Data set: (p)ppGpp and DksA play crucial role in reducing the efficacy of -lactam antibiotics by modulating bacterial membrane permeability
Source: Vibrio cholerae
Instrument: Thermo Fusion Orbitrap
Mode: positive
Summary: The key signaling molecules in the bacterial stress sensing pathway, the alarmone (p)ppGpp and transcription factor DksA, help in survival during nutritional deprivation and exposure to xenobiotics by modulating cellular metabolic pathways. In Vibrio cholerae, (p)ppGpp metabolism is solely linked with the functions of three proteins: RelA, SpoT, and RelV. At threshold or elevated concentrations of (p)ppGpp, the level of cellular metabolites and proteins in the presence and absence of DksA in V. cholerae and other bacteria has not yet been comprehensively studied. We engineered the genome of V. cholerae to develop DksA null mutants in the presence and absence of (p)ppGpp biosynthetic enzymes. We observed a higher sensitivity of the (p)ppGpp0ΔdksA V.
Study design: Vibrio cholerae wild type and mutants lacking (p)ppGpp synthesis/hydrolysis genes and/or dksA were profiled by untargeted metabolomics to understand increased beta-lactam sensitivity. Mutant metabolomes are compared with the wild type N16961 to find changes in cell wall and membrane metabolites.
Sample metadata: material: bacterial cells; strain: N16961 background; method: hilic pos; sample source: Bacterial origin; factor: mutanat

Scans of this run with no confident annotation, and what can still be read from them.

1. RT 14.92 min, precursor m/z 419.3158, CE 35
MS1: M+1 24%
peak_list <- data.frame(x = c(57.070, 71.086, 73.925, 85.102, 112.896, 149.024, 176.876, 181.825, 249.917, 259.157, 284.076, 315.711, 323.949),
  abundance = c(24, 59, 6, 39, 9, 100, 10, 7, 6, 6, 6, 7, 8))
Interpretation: Ranked ion formulas (unconfirmed): C26H43O4+, score 0.78. If right, neutral C26H42O4, [M+H]+. Under C26H43O4+: fragments: 149.024 C8H5O3+, 85.102 C6H13+, 71.086 C5H11+, 57.070 C4H9+. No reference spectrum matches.

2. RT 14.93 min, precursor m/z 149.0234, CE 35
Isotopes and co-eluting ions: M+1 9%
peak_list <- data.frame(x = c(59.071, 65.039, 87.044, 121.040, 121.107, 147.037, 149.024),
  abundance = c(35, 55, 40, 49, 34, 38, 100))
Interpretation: Ion formula C8H5O3+; adduct and structure open. May be an in-source fragment. Some main peaks are unassigned, so the spectrum may be mixed.

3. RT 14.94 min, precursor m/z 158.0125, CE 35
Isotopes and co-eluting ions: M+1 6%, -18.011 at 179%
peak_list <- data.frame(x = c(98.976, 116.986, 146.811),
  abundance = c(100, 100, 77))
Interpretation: Probably not a sample metabolite as such: calcium adduct ion, CaC4H8NO3+. This scan alone may not settle the call.

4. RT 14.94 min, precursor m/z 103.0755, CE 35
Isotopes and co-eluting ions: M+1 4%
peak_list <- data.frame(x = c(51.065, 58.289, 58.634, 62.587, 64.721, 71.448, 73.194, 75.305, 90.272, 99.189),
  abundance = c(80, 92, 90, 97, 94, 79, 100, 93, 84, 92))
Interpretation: Tentative composition C5H11O2+. This scan alone may not settle the call. Some main peaks are unassigned, so the spectrum may be mixed.

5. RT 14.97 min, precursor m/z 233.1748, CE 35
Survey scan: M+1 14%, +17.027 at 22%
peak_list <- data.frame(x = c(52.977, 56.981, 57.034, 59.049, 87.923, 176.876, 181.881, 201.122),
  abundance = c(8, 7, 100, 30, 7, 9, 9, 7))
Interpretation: Ion formula C12H25O4+; adduct and structure open. This scan alone may not settle the call.
Peaks: 57.034: C3H5O+ | 59.049: C3H7O+

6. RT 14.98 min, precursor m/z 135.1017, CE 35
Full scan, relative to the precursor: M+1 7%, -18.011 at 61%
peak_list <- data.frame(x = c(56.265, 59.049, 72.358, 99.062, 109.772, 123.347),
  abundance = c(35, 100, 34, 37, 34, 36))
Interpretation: Ion formula C6H15O3+; adduct and structure open. This scan alone may not settle the call. Some main peaks are unassigned, so the spectrum may be mixed.

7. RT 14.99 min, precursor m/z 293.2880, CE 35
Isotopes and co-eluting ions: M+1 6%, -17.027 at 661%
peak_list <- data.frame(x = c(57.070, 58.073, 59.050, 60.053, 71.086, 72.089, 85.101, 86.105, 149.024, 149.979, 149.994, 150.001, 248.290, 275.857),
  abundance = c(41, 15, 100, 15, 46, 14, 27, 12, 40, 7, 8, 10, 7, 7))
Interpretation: C16H38NO3+; most likely C16H34O3 as [M+NH4]+. No structure assigned. The selected precursor is its M+1 isotope peak.

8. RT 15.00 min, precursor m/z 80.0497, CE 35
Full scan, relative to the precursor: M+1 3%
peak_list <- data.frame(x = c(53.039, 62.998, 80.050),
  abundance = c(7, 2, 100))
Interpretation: Ion formula C5H6N+; adduct and structure open. This scan alone may not settle the call.
Peaks: 53.039: C4H5+ (HCN lost) | 80.050: precursor

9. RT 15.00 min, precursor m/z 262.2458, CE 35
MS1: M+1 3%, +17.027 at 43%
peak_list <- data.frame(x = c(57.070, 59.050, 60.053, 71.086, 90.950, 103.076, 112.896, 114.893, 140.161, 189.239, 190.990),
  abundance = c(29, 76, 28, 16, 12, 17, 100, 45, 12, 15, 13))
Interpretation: Ion formula C15H33O3+; adduct and structure open. The selected precursor is its M+1 isotope peak.

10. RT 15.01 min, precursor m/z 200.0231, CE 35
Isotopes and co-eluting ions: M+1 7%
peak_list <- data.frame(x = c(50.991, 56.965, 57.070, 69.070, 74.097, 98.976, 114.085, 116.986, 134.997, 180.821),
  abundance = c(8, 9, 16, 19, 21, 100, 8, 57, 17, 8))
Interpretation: Likely inorganic or metal-containing ion.

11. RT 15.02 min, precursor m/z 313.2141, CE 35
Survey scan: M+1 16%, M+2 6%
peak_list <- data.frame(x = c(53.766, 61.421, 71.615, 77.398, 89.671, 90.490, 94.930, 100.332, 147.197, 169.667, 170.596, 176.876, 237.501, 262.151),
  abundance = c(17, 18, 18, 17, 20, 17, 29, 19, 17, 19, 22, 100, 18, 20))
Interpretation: Ion formula C16H34KO3+; adduct and structure open. Another ion of the same compound would help confirm this. Some main peaks are unassigned, so the spectrum may be mixed.

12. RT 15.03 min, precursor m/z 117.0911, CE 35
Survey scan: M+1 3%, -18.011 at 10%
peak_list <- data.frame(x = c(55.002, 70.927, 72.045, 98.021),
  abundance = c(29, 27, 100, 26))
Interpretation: C6H13O2+; most likely C6H12O2 as [M+H]+. No structure assigned. Some main peaks are unassigned, so the spectrum may be mixed.

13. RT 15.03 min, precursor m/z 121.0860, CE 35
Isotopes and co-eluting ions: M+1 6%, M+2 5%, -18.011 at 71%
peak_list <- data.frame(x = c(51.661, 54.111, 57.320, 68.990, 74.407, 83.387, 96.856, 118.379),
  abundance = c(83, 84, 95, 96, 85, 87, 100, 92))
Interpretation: Tentative composition C5H13O3+. This scan alone may not settle the call. Some main peaks are unassigned, so the spectrum may be mixed.

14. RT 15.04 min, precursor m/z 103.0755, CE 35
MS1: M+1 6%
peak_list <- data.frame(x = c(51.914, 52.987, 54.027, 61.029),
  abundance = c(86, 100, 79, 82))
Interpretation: Ion formula C5H11O2+; adduct and structure open. May be an in-source fragment. Some main peaks are unassigned, so the spectrum may be mixed.

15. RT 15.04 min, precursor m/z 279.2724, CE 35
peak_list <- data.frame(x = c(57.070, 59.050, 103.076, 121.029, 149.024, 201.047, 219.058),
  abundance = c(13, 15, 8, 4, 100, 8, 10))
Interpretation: Ion formula C15H36NO3+; adduct and structure open. The selected precursor is its M+1 isotope peak. The spectrum may be mixed.

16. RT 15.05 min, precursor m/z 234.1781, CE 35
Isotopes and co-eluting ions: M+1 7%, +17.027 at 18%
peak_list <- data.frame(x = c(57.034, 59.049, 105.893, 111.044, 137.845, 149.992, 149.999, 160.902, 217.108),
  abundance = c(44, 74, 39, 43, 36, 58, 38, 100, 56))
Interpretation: Ion formula C12H25O4+; adduct and structure open. The selected precursor is its M+1 isotope peak.

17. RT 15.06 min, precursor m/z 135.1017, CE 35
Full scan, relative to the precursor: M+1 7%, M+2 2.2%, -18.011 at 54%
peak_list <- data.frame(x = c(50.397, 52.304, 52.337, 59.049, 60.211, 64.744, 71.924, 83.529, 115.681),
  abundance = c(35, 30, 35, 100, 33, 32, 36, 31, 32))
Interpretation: Ion formula C6H15O3+; adduct and structure open. This scan alone may not settle the call. Some main peaks are unassigned, so the spectrum may be mixed.

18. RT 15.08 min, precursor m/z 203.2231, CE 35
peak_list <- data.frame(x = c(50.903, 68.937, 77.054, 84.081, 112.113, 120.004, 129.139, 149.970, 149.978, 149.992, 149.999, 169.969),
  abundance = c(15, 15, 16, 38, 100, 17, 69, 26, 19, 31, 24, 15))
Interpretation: C10H27N4+; most likely C10H26N4 as [M+H]+. No structure assigned. Some main peaks are unassigned, so the spectrum may be mixed.

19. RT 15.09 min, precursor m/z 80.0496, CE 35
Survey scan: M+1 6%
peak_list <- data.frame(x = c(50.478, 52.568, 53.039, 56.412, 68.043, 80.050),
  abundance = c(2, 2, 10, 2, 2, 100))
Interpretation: Ion formula C5H6N+; adduct and structure open. This scan alone may not settle the call.
Peaks: 53.039: C4H5+ (HCN lost) | 80.050: precursor

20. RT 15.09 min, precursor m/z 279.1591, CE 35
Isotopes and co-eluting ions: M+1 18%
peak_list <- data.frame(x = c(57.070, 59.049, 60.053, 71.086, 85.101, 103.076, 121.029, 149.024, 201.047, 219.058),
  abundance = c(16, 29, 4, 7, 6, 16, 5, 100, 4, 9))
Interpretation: C16H23O4+; most likely C16H22O4 as [M+H]+. No structure assigned. Class: Benzene and substituted derivatives.
Candidates for C16H22O4 [M+H]+, with the chance of each: Dibutyl phthalate, CCCCOC(=O)c1ccccc1C(=O)OCCCC 0.30 | Octyl hydrogen phthalate, CCCCCCCCOC(=O)c1ccccc1C(=O)O 0.09 | Diisobutyl phthalate, CC(C)COC(=O)c1ccccc1C(=O)OCC(C)C 0.07 | other 0.54
Peaks: 57.070: C4H9+ | 59.049: C3H7O+ | 71.086: C5H11+ | 85.101: C6H13+ | 103.076: C5H11O2+ | 121.029: C7H5O2+ | 149.024: C8H5O3+

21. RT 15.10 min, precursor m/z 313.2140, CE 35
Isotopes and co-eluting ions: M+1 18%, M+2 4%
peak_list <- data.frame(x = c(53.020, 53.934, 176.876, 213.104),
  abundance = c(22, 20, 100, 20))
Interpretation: Ion formula C16H34KO3+; adduct and structure open. Another ion of the same compound would help confirm this. Some main peaks are unassigned, so the spectrum may be mixed.

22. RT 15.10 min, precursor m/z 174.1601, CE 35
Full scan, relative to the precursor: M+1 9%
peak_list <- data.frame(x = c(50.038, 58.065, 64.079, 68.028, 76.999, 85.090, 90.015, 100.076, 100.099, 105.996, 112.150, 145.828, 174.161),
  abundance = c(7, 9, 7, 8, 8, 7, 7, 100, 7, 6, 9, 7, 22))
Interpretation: C8H20N3O+; most likely C8H19N3O as [M+H]+. No structure assigned. Class: Carboxylic acids and derivatives. This scan alone may not settle the call.
Candidates for C8H19N3O [M+H]+, with the chance of each: N-[3-(3-aminopropylamino)propyl]acetamide, CC(=O)NCCCNCCCN 0.42 | other 0.58
Peaks: 58.065: C3H8N+ | 100.076: C5H10NO+ (C3H10N2 lost) | 174.161: precursor

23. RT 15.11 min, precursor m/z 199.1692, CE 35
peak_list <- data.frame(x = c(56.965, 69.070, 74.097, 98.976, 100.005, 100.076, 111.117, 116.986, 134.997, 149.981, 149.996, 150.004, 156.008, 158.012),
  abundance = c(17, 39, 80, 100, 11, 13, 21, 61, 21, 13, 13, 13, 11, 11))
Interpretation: Tentative composition C12H23O2+. Some main peaks are unassigned, so the spectrum may be mixed. The spectrum may be mixed.

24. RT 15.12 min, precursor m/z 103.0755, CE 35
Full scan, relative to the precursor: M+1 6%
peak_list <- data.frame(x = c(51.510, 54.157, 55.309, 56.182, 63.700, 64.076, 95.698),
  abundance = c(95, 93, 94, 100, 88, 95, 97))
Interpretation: Ion formula C5H11O2+; adduct and structure open. This scan alone may not settle the call. Some main peaks are unassigned, so the spectrum may be mixed.

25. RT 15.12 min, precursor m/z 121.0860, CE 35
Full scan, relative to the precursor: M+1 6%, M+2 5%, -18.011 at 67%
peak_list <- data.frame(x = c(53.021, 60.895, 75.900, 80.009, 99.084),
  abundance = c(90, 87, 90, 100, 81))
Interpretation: Tentative composition C5H13O3+. Some main peaks are unassigned, so the spectrum may be mixed.

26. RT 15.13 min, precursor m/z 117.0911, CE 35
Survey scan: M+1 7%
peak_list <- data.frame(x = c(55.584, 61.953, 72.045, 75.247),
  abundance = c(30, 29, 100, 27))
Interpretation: Ion formula C6H13O2+; adduct and structure open. This scan alone may not settle the call. Some main peaks are unassigned, so the spectrum may be mixed.

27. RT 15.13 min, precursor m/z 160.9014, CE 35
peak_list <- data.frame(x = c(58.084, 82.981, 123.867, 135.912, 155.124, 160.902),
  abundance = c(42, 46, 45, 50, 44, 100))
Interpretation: Likely inorganic or metal-containing ion.

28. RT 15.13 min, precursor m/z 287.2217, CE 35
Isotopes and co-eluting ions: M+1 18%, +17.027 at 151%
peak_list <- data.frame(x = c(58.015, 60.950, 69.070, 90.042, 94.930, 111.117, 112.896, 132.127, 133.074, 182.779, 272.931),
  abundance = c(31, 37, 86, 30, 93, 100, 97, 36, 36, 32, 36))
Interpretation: Ion formula C16H31O4+; adduct and structure open. This scan alone may not settle the call. Some main peaks are unassigned, so the spectrum may be mixed.

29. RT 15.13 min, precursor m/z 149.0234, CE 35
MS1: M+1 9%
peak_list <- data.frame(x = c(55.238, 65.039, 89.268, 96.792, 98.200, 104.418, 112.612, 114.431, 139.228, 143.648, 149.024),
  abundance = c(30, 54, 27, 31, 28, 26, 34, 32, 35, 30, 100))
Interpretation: Ion formula C8H5O3+; adduct and structure open. This scan alone may not settle the call. Some main peaks are unassigned, so the spectrum may be mixed.
